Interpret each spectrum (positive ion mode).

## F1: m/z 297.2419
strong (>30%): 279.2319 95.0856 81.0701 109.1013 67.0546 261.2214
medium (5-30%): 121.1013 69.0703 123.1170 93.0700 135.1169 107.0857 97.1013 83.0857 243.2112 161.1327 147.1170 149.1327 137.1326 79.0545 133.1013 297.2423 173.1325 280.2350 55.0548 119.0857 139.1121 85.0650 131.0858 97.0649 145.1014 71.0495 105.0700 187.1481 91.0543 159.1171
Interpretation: Tentatively the lipid FA 18:1;O2 (C18H34O4, [M+H-H2O]+). Elutes at 4.3 min.
Fragment ions: m/z 297.2423 precursor; m/z 279.2319 C18H31O2+ loss of H2O; m/z 261.2214 C18H29O+ loss of 2 H2O; m/z 243.2112 C18H27+ loss of 3 H2O; m/z 161.1327 C12H17+; m/z 159.1171 C12H15+; m/z 149.1327 C11H17+; m/z 147.1170 C11H15+; m/z 145.1014 C11H13+; m/z 139.1121 C9H15O+; m/z 137.1326 C10H17+; m/z 135.1169 C10H15+; m/z 133.1013 C10H13+; m/z 131.0858 C10H11+; m/z 123.1170 C9H15+; m/z 121.1013 C9H13+; m/z 119.0857 C9H11+; m/z 109.1013 C8H13+; m/z 107.0857 C8H11+; m/z 105.0700 C8H9+; m/z 97.1013 C7H13+; m/z 97.0649 C6H9O+; m/z 95.0856 C7H11+; m/z 93.0700 C7H9+; m/z 91.0543 C7H7+; m/z 85.0650 C5H9O+; m/z 83.0857 C6H11+; m/z 81.0701 C6H9+; m/z 79.0545 C6H7+; m/z 71.0495 C4H7O+; m/z 69.0703 C5H9+; m/z 67.0546 C5H7+; m/z 55.0548 C4H7+

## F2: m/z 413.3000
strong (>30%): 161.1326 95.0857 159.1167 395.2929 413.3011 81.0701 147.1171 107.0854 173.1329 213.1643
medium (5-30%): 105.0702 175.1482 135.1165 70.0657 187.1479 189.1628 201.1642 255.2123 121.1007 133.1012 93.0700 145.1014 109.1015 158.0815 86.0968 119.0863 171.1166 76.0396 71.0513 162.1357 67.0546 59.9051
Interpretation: Tentative composition C22H41N2O5+. Another ion of the same compound would help confirm this. Elutes at 4.3 min.
Fragment ions: m/z 413.3011 precursor; m/z 213.1643 C16H21+; m/z 201.1642 C15H21+; m/z 187.1479 C14H19+; m/z 175.1482 C13H19+; m/z 173.1329 C13H17+; m/z 171.1166 C13H15+; m/z 161.1326 C12H17+; m/z 159.1167 C12H15+; m/z 158.0815 C7H12NO3+; m/z 147.1171 C11H15+; m/z 145.1014 C11H13+; m/z 135.1165 C10H15+; m/z 133.1012 C10H13+; m/z 121.1007 C9H13+; m/z 119.0863 C9H11+; m/z 109.1015 C8H13+; m/z 107.0854 C8H11+; m/z 105.0702 C8H9+; m/z 95.0857 C7H11+; m/z 93.0700 C7H9+; m/z 86.0968 C5H12N+; m/z 81.0701 C6H9+; m/z 76.0396 C2H6NO2+; m/z 70.0657 C4H8N+; m/z 67.0546 C5H7+

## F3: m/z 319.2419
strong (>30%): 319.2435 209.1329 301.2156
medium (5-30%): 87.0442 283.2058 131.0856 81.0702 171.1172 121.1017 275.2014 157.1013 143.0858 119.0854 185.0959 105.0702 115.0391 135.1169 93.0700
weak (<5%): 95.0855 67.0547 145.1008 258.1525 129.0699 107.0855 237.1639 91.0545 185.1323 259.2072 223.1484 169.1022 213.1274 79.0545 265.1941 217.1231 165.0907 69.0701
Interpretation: Tentative composition C24H31+. This scan alone may not settle the call. Elutes at 4.4 min.
Fragment ions: m/z 319.2435 precursor; m/z 237.1639 C18H21+ loss of C6H10; m/z 223.1484 C17H19+ loss of C7H12; m/z 209.1329 C16H17+; m/z 185.1323 C14H17+; m/z 171.1172 C13H15+; m/z 169.1022 C13H13+; m/z 157.1013 C12H13+; m/z 145.1008 C11H13+; m/z 143.0858 C11H11+; m/z 135.1169 C10H15+; m/z 131.0856 C10H11+; m/z 129.0699 C10H9+; m/z 121.1017 C9H13+; m/z 119.0854 C9H11+; m/z 107.0855 C8H11+; m/z 105.0702 C8H9+; m/z 95.0855 C7H11+; m/z 93.0700 C7H9+; m/z 91.0545 C7H7+; m/z 81.0702 C6H9+; m/z 79.0545 C6H7+; m/z 69.0701 C5H9+; m/z 67.0547 C5H7+

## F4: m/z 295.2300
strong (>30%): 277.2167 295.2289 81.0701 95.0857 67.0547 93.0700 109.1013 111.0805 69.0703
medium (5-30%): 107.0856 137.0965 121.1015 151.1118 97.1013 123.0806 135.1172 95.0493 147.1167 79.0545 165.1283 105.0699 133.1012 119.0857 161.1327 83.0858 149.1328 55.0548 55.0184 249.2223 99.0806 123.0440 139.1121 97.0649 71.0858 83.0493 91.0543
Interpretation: Low-mass fragments fit 95.0857 C7H11+, 95.0493 C6H7O+, 93.0700 C7H9+, 91.0543 C7H7+, 83.0858 C6H11+, 83.0493 C5H7O+, 81.0701 C6H9+, 79.0545 C6H7+, 71.0858 C5H11+, 69.0703 C5H9+, 67.0547 C5H7+, 55.0548 C4H7+, 55.0184 C3H3O+. Elutes at 4.4 min.

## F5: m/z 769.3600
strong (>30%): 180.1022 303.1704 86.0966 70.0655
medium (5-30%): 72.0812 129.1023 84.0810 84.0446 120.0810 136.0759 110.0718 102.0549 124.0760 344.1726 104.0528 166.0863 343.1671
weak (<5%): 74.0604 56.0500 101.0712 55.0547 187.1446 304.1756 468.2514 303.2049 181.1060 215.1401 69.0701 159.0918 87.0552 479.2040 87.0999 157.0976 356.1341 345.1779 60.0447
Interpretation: Low-mass fragments fit 136.0759 C8H10NO+, 124.0760 C7H10NO+, 120.0810 C8H10N+, 110.0718 C5H8N3+, 102.0549 C4H8NO2+, 86.0966 C5H12N+, 84.0810 C5H10N+, 84.0446 C4H6NO+, 72.0812 C4H10N+, 70.0655 C4H8N+. Possible markers: 86.0966 (leucine or isoleucine immonium), 84.0810 (lysine or pipecolate immonium), 70.0655 (proline immonium). Elutes at 4.4 min.

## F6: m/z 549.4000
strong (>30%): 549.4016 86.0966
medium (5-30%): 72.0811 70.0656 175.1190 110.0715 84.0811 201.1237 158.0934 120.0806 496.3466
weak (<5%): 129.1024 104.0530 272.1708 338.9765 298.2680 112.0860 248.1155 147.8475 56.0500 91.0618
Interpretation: Tentative composition C30H53N4O5+. Elutes at 4.4 min.
Possible structures for C30H52N4O5 [M+H]+ (probability): Arg-HDCA, CC(CCC(=O)NC(CCCNC(=N)N)C(=O)O)C1CCC2C3CC(O)C4CC(O)CCC4(C)C3CCC12C (in silico) 7%; Arg-DCA, CC(CCC(=O)NC(CCCNC(=N)N)C(=O)O)C1CCC2C3CCC4CC(O)CCC4(C)C3CC(O)C12C 6%; other 87%
Fragment ions: m/z 549.4016 precursor; m/z 201.1237 C9H17N2O3+; m/z 175.1190 C6H15N4O2+; m/z 158.0934 C6H12N3O2+; m/z 120.0806 C8H10N+; m/z 110.0715 C5H8N3+; m/z 86.0966 C5H12N+; m/z 84.0811 C5H10N+; m/z 72.0811 C4H10N+; m/z 70.0656 C4H8N+; m/z 56.0500 C3H6N+

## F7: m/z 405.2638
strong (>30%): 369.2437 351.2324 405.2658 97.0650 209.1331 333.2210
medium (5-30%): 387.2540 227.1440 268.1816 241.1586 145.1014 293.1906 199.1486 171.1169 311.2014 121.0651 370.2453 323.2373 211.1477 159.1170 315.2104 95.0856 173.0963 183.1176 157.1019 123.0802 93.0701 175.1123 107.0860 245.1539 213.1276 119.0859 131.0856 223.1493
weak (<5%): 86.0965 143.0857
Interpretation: Tentatively 7alpha,12alpha-dihydroxy-3-oxochol-4-en-24-oate, CC(CCC(=O)O)C1CCC2C3C(O)CC4=CC(=O)CCC4(C)C3CC(O)C12C or a related isomer (C24H36O5, [M+H]+). Likely class: Steroids and steroid derivatives. Elutes at 4.4 min.
Possible structures for C24H36O5 [M+H]+ (probability): 7alpha,12alpha-dihydroxy-3-oxochol-4-en-24-oate, CC(CCC(=O)O)C1CCC2C3C(O)CC4=CC(=O)CCC4(C)C3CC(O)C12C 36%; 3alpha,12alpha-Dihydroxy-6-oxo-5beta-chol-7-en-24-oic Acid, CC(CCC(=O)O)C1CCC2C3=CC(=O)C4CC(O)CCC4(C)C3CC(O)C21C 12%; other 52%
Fragment ions: m/z 405.2658 precursor; m/z 387.2540 C24H35O4+ loss of H2O; m/z 369.2437 C24H33O3+ loss of 2 H2O; m/z 351.2324 C24H31O2+ loss of 3 H2O; m/z 333.2210 C24H29O+ loss of H8O4; m/z 323.2373 C23H31O+ loss of CH6O4; m/z 315.2104 C24H27+ loss of H10O5; m/z 311.2014 C21H27O2+ loss of C3H10O3; m/z 293.1906 C21H25O+; m/z 268.1816 C19H24O+•; m/z 245.1539 C16H21O2+; m/z 241.1586 C17H21O+; m/z 227.1440 C16H19O+; m/z 213.1276 C15H17O+; m/z 211.1477 C16H19+; m/z 209.1331 C16H17+; m/z 199.1486 C15H19+; m/z 183.1176 C14H15+; m/z 175.1123 C12H15O+; m/z 173.0963 C12H13O+; m/z 171.1169 C13H15+; m/z 159.1170 C12H15+; m/z 157.1019 C12H13+; m/z 145.1014 C11H13+; m/z 143.0857 C11H11+; m/z 131.0856 C10H11+; m/z 123.0802 C8H11O+; m/z 121.0651 C8H9O+; m/z 119.0859 C9H11+; m/z 107.0860 C8H11+; m/z 97.0650 C6H9O+; m/z 95.0856 C7H11+; m/z 93.0701 C7H9+

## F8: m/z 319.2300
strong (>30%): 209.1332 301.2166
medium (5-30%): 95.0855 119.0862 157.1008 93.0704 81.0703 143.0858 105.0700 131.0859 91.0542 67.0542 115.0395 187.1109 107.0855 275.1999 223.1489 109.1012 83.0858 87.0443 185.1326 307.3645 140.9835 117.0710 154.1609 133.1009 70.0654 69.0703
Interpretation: Low-mass fragments fit 119.0862 C9H11+, 115.0395 C5H7O3+, 109.1012 C8H13+, 107.0855 C8H11+, 105.0700 C8H9+, 95.0855 C7H11+, 93.0704 C7H9+, 91.0542 C7H7+, 87.0443 C4H7O2+, 83.0858 C6H11+, 81.0703 C6H9+, 70.0654 C4H8N+, 69.0703 C5H9+, 67.0542 C5H7+. Possible markers: 91.0542 (benzyl or tropylium). Elutes at 4.4 min.

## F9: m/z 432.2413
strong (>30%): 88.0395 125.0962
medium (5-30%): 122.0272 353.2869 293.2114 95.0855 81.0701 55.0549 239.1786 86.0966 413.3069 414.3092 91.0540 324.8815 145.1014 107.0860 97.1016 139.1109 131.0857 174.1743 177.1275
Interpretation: Tentative composition C21H38NO6S+. This scan alone may not settle the call. Elutes at 4.4 min.
Fragment ions: m/z 293.2114 C18H29O3+; m/z 177.1275 C12H17O+; m/z 145.1014 C11H13+; m/z 131.0857 C10H11+; m/z 125.0962 C8H13O+; m/z 122.0272 C3H8NO2S+; m/z 107.0860 C8H11+; m/z 97.1016 C7H13+; m/z 95.0855 C7H11+; m/z 91.0540 C7H7+; m/z 88.0395 C3H6NO2+; m/z 86.0966 C5H12N+; m/z 81.0701 C6H9+; m/z 55.0549 C4H7+

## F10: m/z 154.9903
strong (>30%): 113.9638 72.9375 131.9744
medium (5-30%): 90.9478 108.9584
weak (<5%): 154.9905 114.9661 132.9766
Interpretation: Likely inorganic or metal-containing ion. Elutes at 4.4 min.

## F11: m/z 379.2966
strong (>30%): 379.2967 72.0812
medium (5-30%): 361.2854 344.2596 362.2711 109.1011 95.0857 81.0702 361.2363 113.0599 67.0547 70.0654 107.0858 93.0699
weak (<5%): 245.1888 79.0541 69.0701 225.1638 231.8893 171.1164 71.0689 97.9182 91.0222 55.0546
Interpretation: Likely formula C22H38N2O3 ([M+H]+, ion C22H39N2O3+). Elutes at 4.4 min.
Fragment ions: m/z 379.2967 precursor; m/z 361.2854 C22H37N2O2+ loss of H2O; m/z 344.2596 C22H34NO2+ loss of H2O + NH3; m/z 171.1164 C13H15+; m/z 113.0599 C6H9O2+; m/z 109.1011 C8H13+; m/z 107.0858 C8H11+; m/z 95.0857 C7H11+; m/z 93.0699 C7H9+; m/z 81.0702 C6H9+; m/z 79.0541 C6H7+; m/z 72.0812 C4H10N+; m/z 70.0654 C4H8N+; m/z 69.0701 C5H9+; m/z 67.0547 C5H7+

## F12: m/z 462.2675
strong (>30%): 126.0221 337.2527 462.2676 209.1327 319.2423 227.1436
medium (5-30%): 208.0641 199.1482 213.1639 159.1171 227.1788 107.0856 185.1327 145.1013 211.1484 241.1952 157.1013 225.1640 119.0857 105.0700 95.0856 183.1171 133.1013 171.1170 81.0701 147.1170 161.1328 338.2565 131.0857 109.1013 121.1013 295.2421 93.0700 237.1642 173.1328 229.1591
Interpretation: Tentative composition C26H40NO4S+. Elutes at 4.4 min.
Fragment ions: m/z 462.2676 precursor; m/z 337.2527 C24H33O+; m/z 319.2423 C24H31+; m/z 295.2421 C22H31+; m/z 241.1952 C18H25+; m/z 237.1642 C18H21+; m/z 229.1591 C16H21O+; m/z 227.1788 C17H23+; m/z 227.1436 C16H19O+; m/z 225.1640 C17H21+; m/z 213.1639 C16H21+; m/z 211.1484 C16H19+; m/z 209.1327 C16H17+; m/z 208.0641 C7H14NO4S+; m/z 199.1482 C15H19+; m/z 185.1327 C14H17+; m/z 183.1171 C14H15+; m/z 173.1328 C13H17+; m/z 171.1170 C13H15+; m/z 161.1328 C12H17+; m/z 159.1171 C12H15+; m/z 157.1013 C12H13+; m/z 147.1170 C11H15+; m/z 145.1013 C11H13+; m/z 133.1013 C10H13+; m/z 131.0857 C10H11+; m/z 126.0221 C2H8NO3S+; m/z 121.1013 C9H13+; m/z 119.0857 C9H11+; m/z 109.1013 C8H13+; m/z 107.0856 C8H11+; m/z 105.0700 C8H9+; m/z 95.0856 C7H11+; m/z 93.0700 C7H9+; m/z 81.0701 C6H9+

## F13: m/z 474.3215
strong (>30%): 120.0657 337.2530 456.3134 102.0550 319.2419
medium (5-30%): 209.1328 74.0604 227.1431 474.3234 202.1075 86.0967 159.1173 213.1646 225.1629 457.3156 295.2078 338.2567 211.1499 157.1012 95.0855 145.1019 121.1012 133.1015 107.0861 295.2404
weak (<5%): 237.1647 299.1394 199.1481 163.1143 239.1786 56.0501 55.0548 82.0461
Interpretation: Tentatively Thr-CA, CC(O)C(NC(=O)CCC(C)C1CCC2C3C(O)CC4CC(O)CCC4(C)C3CC(O)C12C)C(=O)O (C28H47NO7, [M+H-2H2O]+). Likely class: Steroids and steroid derivatives. Elutes at 4.4 min.
Possible structures for C28H47NO7 [M+H-2H2O]+ (probability): Thr-CA, CC(O)C(NC(=O)CCC(C)C1CCC2C3C(O)CC4CC(O)CCC4(C)C3CC(O)C12C)C(=O)O 56%; CC(CCC(=O)NC(CCO)C(=O)O)C1CCC2C3C(O)CC4CC(O)CCC4(C)C3CC(O)C12C (in silico) 4%; other 40%
Fragment ions: m/z 474.3234 precursor; m/z 337.2530 C24H33O+; m/z 237.1647 C18H21+; m/z 227.1431 C16H19O+; m/z 213.1646 C16H21+; m/z 209.1328 C16H17+; m/z 202.1075 C9H16NO4+; m/z 199.1481 C15H19+; m/z 159.1173 C12H15+; m/z 157.1012 C12H13+; m/z 145.1019 C11H13+; m/z 133.1015 C10H13+; m/z 121.1012 C9H13+; m/z 120.0657 C4H10NO3+; m/z 107.0861 C8H11+; m/z 102.0550 C4H8NO2+; m/z 95.0855 C7H11+; m/z 86.0967 C5H12N+; m/z 74.0604 C3H8NO+; m/z 56.0501 C3H6N+

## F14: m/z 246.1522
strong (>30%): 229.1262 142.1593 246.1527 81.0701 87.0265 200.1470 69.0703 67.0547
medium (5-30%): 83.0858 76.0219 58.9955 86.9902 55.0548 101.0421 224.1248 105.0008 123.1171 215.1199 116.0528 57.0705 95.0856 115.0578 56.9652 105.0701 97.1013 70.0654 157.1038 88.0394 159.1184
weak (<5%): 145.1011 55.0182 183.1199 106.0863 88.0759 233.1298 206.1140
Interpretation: Tentatively 2-octyl-1,3-thiazolidine-4-carboxylic acid, CCCCCCCCC1NC(C(=O)O)CS1 (C12H23NO2S, [M+H]+). Likely class: Carboxylic acids and derivatives. Elutes at 4.5 min.
Possible structures for C12H23NO2S [M+H]+ (probability): 2-octyl-1,3-thiazolidine-4-carboxylic acid, CCCCCCCCC1NC(C(=O)O)CS1 70%; other 30%
Fragment ions: m/z 246.1527 precursor; m/z 229.1262 C12H21O2S+ loss of NH3; m/z 200.1470 C11H22NS+ loss of CH2O2; m/z 157.1038 C9H17S+ loss of C3H7NO2; m/z 142.1593 C9H20N+; m/z 123.1171 C9H15+; m/z 116.0528 C5H10NS+; m/z 115.0578 C6H11S+; m/z 105.0701 C8H9+; m/z 105.0008 C3H5O2S+; m/z 101.0421 C5H9S+; m/z 97.1013 C7H13+; m/z 95.0856 C7H11+; m/z 88.0394 C3H6NO2+; m/z 87.0265 C4H7S+; m/z 86.9902 C3H3OS+; m/z 83.0858 C6H11+; m/z 81.0701 C6H9+; m/z 76.0219 C2H6NS+; m/z 70.0654 C4H8N+; m/z 69.0703 C5H9+; m/z 67.0547 C5H7+; m/z 58.9955 C2H3S+; m/z 57.0705 C4H9+; m/z 55.0548 C4H7+

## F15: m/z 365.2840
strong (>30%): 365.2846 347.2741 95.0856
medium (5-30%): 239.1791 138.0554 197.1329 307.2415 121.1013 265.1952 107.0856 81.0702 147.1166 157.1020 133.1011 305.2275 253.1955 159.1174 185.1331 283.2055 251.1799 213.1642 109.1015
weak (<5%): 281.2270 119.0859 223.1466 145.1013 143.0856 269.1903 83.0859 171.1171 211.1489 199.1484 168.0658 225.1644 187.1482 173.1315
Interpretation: Tentative composition C26H37O+. This scan alone may not settle the call. Elutes at 4.5 min.
Possible structures for C26H36O [M+H]+ (probability): Cc1ccc(CC2CCC3C2CCC2C3CC=C3CC(O)CCC32C)cc1 11%; C=CC(=CC=CC)C1=CCC2C3CC=C4CC(O)CCC4(C)C3CCC12C 5%; C=CC=CC(=CC)C1=CCC2C3CC=C4CC(O)CCC4(C)C3CCC12C 5%; other 79%
Fragment ions: m/z 365.2846 precursor; m/z 347.2741 C26H35+ loss of H2O; m/z 307.2415 C23H31+ loss of C3H6O; m/z 305.2275 C23H29+ loss of C3H8O; m/z 283.2055 C20H27O+ loss of C6H10; m/z 281.2270 C21H29+ loss of C5H8O; m/z 269.1903 C19H25O+ loss of C7H12; m/z 265.1952 C20H25+; m/z 253.1955 C19H25+; m/z 251.1799 C19H23+; m/z 239.1791 C18H23+; m/z 225.1644 C17H21+; m/z 213.1642 C16H21+; m/z 211.1489 C16H19+; m/z 199.1484 C15H19+; m/z 197.1329 C15H17+; m/z 187.1482 C14H19+; m/z 185.1331 C14H17+; m/z 171.1171 C13H15+; m/z 159.1174 C12H15+; m/z 157.1020 C12H13+; m/z 147.1166 C11H15+; m/z 145.1013 C11H13+; m/z 143.0856 C11H11+; m/z 133.1011 C10H13+; m/z 121.1013 C9H13+; m/z 119.0859 C9H11+; m/z 109.1015 C8H13+; m/z 107.0856 C8H11+; m/z 95.0856 C7H11+; m/z 83.0859 C6H11+; m/z 81.0702 C6H9+

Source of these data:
Sample origin: Mus musculus
Mass spectrometer: Q Exactive
Study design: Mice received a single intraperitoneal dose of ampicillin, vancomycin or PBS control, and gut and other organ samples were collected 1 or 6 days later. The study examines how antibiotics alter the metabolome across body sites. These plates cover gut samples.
Material: jejunum
Extract: methanol-water (1:1)
Method: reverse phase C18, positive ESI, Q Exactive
Title: ABX 3D Mouse Plates 1-16
